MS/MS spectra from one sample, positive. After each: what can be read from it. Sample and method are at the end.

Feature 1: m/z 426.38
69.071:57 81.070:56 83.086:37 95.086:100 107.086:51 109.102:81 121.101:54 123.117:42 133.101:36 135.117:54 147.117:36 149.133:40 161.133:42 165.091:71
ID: Low-mass fragments fit 161.133 C12H17+, 149.133 C11H17+, 147.117 C11H15+, 135.117 C10H15+, 123.117 C9H15+, 109.102 C8H13+, 107.086 C8H11+, 95.086 C7H11+, 83.086 C6H11+, 81.070 C6H9+, 69.071 C5H9+. Retention 452 s.

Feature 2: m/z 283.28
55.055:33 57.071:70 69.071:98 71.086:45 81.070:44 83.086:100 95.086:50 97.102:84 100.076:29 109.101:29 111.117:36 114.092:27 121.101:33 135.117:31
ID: Low-mass fragments fit 83.086 C6H11+, 81.070 C6H9+, 71.086 C5H11+, 69.071 C5H9+. Retention 454 s.

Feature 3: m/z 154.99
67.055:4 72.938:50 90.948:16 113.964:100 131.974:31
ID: Reads as inorganic or metal-containing ion. (p = 0.80). Retention 451 s.

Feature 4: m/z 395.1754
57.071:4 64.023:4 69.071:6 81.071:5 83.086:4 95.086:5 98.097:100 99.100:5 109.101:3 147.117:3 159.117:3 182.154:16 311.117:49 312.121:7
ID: Low-mass fragments fit 98.097 C6H12N+, 81.071 C6H9+, 69.071 C5H9+. Retention 452 s.

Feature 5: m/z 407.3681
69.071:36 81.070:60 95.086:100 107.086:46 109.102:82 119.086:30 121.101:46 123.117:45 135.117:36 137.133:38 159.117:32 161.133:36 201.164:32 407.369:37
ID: Low-mass fragments fit 161.133 C12H17+, 159.117 C12H15+, 137.133 C10H17+, 135.117 C10H15+, 123.117 C9H15+, 119.086 C9H11+, 109.102 C8H13+, 107.086 C8H11+, 95.086 C7H11+, 81.070 C6H9+, 69.071 C5H9+. Retention 452 s.

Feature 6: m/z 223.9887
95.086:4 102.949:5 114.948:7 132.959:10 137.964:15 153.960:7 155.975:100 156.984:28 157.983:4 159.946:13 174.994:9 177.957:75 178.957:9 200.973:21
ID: Reads as inorganic or metal-containing ion. (p = 0.80). Retention 453 s.

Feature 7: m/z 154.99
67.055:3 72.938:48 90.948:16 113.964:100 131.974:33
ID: Reads as inorganic or metal-containing ion. (p = 0.80). Retention 454 s.

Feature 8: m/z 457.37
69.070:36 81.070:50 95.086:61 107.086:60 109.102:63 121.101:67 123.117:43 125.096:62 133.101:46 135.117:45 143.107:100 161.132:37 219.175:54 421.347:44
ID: Low-mass fragments fit 161.132 C12H17+, 143.107 C8H15O2+, 135.117 C10H15+, 125.096 C8H13O+, 123.117 C9H15+, 109.102 C8H13+, 107.086 C8H11+, 95.086 C7H11+, 81.070 C6H9+, 69.070 C5H9+. Retention 452 s.

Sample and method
Source: Euphorbiaceae
MS platform: Q-Exactive Plus
Preparation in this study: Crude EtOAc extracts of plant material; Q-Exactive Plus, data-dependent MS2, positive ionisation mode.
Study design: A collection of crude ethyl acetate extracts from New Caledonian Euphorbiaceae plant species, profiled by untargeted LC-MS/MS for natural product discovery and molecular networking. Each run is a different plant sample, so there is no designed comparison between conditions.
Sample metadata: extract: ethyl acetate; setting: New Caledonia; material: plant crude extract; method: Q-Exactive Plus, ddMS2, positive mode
Title: New Caledonian Euphorbiaceae part1
Keywords: euphorbiaceae, new-caledonia
MassIVE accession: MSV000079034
